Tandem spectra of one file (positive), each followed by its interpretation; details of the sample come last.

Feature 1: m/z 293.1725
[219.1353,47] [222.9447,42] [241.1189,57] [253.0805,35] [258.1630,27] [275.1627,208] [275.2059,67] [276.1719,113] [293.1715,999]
Tentative composition C15H26NaO4+. RT = 2.8 min.
Peak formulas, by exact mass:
219.1353 = C12H20NaO2+ (loss of C3H6O2)
275.1627 = C15H24NaO3+ (loss of H2O)
293.1715 = C15H26NaO4+ precursor
Structure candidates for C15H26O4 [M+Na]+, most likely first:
5alpha,10alpha,11-Trihydroxyamorphan-3-one, CC1C(=O)CC2C(C1O)C(C(C)(C)O)CCC2(C)O, p=0.11
not listed, p=0.89

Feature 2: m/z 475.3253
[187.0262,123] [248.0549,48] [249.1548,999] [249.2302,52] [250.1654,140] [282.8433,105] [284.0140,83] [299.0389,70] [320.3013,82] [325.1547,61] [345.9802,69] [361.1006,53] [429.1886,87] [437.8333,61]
Tentative composition C24H44N4NaO4+. This ion alone may not settle the call. RT = 1.1 min.
Peak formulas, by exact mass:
249.1548 = C9H21N4O4+
249.2302 = C14H30N2Na+

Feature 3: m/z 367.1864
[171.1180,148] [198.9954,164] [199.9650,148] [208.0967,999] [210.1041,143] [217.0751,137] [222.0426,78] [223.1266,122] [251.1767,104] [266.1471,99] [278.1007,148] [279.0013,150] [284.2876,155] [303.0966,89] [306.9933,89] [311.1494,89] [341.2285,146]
Tentative composition C18H27N2O6+. RT = 3.0 min

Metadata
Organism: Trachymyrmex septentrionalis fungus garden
MS platform: maXis
Method: C18 reversed phase, ESI, maXis Q-TOF
Material: fungus garden
Extract: dichloromethane/methanol
Study: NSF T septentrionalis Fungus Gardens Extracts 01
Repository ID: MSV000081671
